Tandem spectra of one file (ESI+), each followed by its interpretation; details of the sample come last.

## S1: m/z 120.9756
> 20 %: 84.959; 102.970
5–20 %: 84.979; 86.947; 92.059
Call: Likely inorganic or metal-containing ion. This scan alone may not settle the call. RT = 4.1 min

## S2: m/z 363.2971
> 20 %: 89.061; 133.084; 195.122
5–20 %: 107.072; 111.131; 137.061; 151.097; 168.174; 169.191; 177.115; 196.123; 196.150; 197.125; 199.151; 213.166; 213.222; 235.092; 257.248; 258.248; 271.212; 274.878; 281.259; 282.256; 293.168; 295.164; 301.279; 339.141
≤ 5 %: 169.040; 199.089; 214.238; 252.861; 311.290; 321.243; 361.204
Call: By mass alone: 168.174 C11H22N+, 89.061 C4H9O2+. Commonly read as 89.061 (polyethylene glycol unit), though other structures fit. No formula scored well. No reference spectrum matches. RT = 6.7 min

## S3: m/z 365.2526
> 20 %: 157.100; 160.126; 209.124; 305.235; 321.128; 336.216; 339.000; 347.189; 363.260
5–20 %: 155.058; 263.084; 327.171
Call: Tentative formulas, best first: C18H37O7+ (score 0.27, explains 44%). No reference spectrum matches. RT = 7.1 min

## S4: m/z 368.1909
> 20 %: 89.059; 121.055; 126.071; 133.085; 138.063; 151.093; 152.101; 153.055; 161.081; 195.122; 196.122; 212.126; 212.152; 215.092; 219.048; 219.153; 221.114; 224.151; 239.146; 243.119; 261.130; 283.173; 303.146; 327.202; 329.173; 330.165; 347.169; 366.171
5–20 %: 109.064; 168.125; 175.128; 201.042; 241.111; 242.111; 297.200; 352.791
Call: Losses from the precursor: C5H7NO3 to 239.146. By mass alone: 89.059 C4H9O2+. Commonly read as 89.059 (polyethylene glycol unit), though other structures fit. No formula scored well. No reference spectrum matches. RT = 2.9 min

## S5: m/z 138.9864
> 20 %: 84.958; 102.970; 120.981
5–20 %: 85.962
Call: Likely inorganic or metal-containing ion. This scan alone may not settle the call. RT = 4.1 min

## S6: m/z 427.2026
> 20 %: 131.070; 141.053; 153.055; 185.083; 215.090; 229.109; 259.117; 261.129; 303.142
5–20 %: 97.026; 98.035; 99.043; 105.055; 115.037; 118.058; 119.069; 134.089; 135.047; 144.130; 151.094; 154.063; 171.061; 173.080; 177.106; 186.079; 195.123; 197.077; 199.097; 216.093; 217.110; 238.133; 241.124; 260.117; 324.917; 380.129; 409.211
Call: By mass alone: 119.069 C5H11O3+, 105.055 C4H9O3+. No formula scored well. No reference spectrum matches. RT = 2.3 min

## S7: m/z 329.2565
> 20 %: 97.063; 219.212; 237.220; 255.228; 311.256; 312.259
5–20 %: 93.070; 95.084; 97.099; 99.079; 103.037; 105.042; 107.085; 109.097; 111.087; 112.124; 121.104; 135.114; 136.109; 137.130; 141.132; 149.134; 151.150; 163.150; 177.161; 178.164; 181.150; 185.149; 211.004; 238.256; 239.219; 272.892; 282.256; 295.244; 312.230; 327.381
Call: By mass alone: 163.150 C12H19+, 149.134 C11H17+, 103.037 C4H7O3+, 93.070 C7H9+. No formula scored well. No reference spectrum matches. RT = 6.7 min

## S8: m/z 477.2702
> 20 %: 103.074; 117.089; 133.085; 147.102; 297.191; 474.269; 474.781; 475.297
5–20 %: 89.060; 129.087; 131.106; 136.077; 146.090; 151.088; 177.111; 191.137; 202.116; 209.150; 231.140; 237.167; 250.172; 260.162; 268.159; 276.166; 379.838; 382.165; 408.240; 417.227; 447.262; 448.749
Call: Losses from the precursor: CH2O to 447.262. By mass alone: 89.060 C4H9O2+. No formula scored well. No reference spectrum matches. RT = 4.7 min

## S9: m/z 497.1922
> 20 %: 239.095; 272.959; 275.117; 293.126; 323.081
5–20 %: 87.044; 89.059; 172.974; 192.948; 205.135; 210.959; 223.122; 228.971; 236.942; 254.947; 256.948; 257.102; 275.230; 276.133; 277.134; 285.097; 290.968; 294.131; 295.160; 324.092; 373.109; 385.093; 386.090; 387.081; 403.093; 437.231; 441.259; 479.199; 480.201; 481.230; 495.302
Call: By mass alone: 89.059 C4H9O2+, 87.044 C4H7O2+. No formula scored well. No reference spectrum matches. RT = 6.2 min

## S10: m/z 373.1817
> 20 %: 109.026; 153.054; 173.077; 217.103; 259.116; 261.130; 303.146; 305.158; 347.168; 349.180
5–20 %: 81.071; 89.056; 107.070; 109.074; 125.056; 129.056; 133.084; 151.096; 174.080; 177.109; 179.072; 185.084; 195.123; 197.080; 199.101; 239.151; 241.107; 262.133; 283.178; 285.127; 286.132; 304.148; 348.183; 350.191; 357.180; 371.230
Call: By mass alone: 107.070 C4H11O3+, 81.071 C6H9+. No formula scored well. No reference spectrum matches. RT = 2.9 min

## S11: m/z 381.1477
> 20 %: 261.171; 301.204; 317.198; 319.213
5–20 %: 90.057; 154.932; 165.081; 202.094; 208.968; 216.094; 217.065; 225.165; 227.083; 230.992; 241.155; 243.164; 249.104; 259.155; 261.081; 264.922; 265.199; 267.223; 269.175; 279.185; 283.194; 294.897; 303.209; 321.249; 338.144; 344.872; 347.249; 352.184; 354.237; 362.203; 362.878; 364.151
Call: Losses from the precursor: HNCO to 338.144. By mass alone: 90.057 C3H8NO2+. No formula scored well. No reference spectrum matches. RT = 6.0 min

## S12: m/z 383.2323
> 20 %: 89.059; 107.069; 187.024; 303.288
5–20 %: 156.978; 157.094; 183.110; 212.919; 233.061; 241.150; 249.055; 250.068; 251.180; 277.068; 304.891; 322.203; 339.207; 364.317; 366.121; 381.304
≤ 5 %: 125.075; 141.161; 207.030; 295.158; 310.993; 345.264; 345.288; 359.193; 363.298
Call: By mass alone: 107.069 C4H11O3+, 89.059 C4H9O2+. Commonly read as 89.059 (polyethylene glycol unit), though other structures fit. No formula scored well. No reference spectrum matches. RT = 6.8 min

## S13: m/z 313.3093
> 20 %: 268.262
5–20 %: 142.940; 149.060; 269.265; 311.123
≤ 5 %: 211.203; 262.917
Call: Ion formula probably C20H41O2+. This scan alone may not settle the call. Much of the strong signal is not assigned to this ion. RT = 5.4 min

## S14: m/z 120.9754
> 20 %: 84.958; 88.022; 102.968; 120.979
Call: Likely inorganic or metal-containing ion. This scan alone may not settle the call. RT = 4.0 min

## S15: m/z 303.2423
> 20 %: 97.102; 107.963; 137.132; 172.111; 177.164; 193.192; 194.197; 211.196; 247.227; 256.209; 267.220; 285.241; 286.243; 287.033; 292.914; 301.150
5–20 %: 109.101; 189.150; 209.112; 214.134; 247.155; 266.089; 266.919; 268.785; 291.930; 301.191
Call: Losses from the precursor: 2 H2O to 267.220. By mass alone: 97.102 C7H13+. No formula scored well. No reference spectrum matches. RT = 6.5 min

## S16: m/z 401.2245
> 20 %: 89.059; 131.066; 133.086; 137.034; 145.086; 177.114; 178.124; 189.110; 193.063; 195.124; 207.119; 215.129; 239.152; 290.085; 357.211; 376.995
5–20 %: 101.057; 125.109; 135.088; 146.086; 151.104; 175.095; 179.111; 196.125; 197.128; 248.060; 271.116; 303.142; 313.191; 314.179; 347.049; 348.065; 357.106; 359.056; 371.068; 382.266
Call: By mass alone: 125.109 C7H13N2+, 89.059 C4H9O2+. Commonly read as 89.059 (polyethylene glycol unit), though other structures fit. No formula scored well. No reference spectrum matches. RT = 2.4 min

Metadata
Organism or sample type: Homo sapiens
Acquired on: maXis
Preparation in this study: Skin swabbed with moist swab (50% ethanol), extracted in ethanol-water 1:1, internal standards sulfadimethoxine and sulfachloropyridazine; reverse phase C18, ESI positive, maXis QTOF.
Extract: ethanol-water 1:1
Clinical group: healthy
Material: facial skin swab
Method: C18 reverse phase, ESI positive, maXis
Project: Shiseido skin samples
Keywords: skin, beauty products
